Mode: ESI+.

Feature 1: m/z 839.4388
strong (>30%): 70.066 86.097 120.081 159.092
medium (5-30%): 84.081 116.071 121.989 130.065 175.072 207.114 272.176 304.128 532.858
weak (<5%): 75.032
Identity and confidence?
Low-mass fragments fit 159.092 C10H11N2+, 130.065 C9H8N+, 116.071 C5H10NO2+, 86.097 C5H12N+, 84.081 C5H10N+, 70.066 C4H8N+. Often a marker: 159.092 (tryptophan immonium), 86.097 (leucine or isoleucine immonium), 70.066 (proline immonium); isomers are possible. No confident formula. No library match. Eluted at 3.5 min.

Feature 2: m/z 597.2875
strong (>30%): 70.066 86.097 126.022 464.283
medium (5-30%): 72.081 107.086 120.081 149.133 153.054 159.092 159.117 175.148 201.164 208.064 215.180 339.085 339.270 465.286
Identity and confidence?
Likely Taurochenodeoxycholic acid 3-sulfate, CC(CCC(=O)NCCS(=O)(=O)O)C1CCC2C3C(O)CC4CC(OS(=O)(=O)O)CCC4(C)C3CCC12C or a close isomer (C26H45NO9S2, [M+NH4]+). Likely class: Steroids and steroid derivatives. Eluted at 3.5 min.
Assigned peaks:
70.066 C4H8N+
72.081 C4H10N+
86.097 C5H12N+
107.086 C8H11+
126.022 C2H8NO3S+
149.133 C11H17+
153.054 C8H9O3+
159.092 C10H11N2+
159.117 C12H15+
175.148 C13H19+
201.164 C15H21+
208.064 C7H14NO4S+
215.180 C16H23+
339.085 C11H19N2O8S+
339.270 C24H35O+
Structure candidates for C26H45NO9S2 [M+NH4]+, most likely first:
Taurochenodeoxycholic acid 3-sulfate, CC(CCC(=O)NCCS(=O)(=O)O)C1CCC2C3C(O)CC4CC(OS(=O)(=O)O)CCC4(C)C3CCC12C, p=45%
taurodeoxycholic acid 3-sulfate, CC(CCC(=O)NCCS(=O)(=O)O)C1CCC2C3CCC4CC(OS(=O)(=O)O)CCC4(C)C3CC(O)C12C, p=18%
Taurochenodeoxycholic acid 7-sulfate, CC(CCC(=O)NCCS(=O)(=O)O)C1CCC2C3C(OS(=O)(=O)O)CC4CC(O)CCC4(C)C3CCC12C, p=12%
other, p=25%

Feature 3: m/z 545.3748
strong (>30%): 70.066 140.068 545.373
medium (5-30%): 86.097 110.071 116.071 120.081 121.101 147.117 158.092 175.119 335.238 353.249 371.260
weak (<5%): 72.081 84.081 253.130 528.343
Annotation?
Low-mass fragments fit 158.092 C6H12N3O2+, 147.117 C11H15+, 121.101 C9H13+, 116.071 C5H10NO2+, 110.071 C5H8N3+, 86.097 C5H12N+, 84.081 C5H10N+, 72.081 C4H10N+, 70.066 C4H8N+. Often a marker: 86.097 (leucine or isoleucine immonium), 70.066 (proline immonium); isomers are possible. No confident formula. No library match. Eluted at 3.6 min.

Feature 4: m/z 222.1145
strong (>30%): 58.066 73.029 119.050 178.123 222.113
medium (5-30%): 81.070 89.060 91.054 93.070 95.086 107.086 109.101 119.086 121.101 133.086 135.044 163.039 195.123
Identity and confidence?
Low-mass fragments fit 133.086 C6H13O3+, 119.086 C9H11+, 109.101 C8H13+, 107.086 C8H11+, 93.070 C7H9+, 91.054 C7H7+, 89.060 C4H9O2+, 81.070 C6H9+, 73.029 C3H5O2+, 58.066 C3H8N+. Often a marker: 133.086 (polyethylene glycol unit), 91.054 (benzyl or tropylium), 89.060 (polyethylene glycol unit); isomers are possible. No confident formula. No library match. Eluted at 3.7 min.

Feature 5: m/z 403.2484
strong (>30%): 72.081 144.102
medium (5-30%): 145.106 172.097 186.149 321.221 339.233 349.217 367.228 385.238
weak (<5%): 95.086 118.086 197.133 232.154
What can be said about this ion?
The ion is C24H35O5+. This scan alone may not settle the call. Some main peaks are unassigned, so the spectrum may be mixed. Eluted at 3.9 min.

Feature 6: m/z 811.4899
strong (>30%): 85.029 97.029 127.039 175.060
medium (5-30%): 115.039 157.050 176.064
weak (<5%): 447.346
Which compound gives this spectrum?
C43H71O14+; most likely C43H70O14 as [M+H]+. No structure assigned. Eluted at 4.4 min.
Assigned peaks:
85.029 C4H5O2+
97.029 C5H5O2+
115.039 C5H7O3+
127.039 C6H7O3+
157.050 C7H9O4+
175.060 C7H11O5+
447.346 C28H47O4+

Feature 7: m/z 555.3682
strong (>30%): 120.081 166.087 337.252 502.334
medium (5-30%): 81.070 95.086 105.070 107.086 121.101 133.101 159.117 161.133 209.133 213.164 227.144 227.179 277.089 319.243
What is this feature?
Low-mass fragments fit 161.133 C12H17+, 159.117 C12H15+, 133.101 C10H13+, 121.101 C9H13+, 107.086 C8H11+, 105.070 C8H9+, 95.086 C7H11+, 81.070 C6H9+. No confident formula. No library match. Eluted at 4.6 min.

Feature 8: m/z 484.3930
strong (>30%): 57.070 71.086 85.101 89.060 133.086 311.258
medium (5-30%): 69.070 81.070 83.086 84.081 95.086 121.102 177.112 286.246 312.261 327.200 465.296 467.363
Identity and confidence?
Low-mass fragments fit 121.102 C9H13+, 95.086 C7H11+, 89.060 C4H9O2+, 85.101 C6H13+, 84.081 C5H10N+, 83.086 C6H11+, 81.070 C6H9+, 71.086 C5H11+, 69.070 C5H9+, 57.070 C4H9+. Often a marker: 89.060 (polyethylene glycol unit); isomers are possible. No confident formula. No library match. Eluted at 5.1 min.

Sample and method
Sample origin: Mus musculus
Instrument: Q Exactive
Preparation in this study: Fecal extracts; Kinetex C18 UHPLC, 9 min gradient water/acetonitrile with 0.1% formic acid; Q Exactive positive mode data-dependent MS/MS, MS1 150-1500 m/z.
Strain: C57BL/6N
Method: C18 UHPLC, Q Exactive, positive mode
Material: feces
Data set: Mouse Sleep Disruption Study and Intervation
Tags: Sleep Disruption
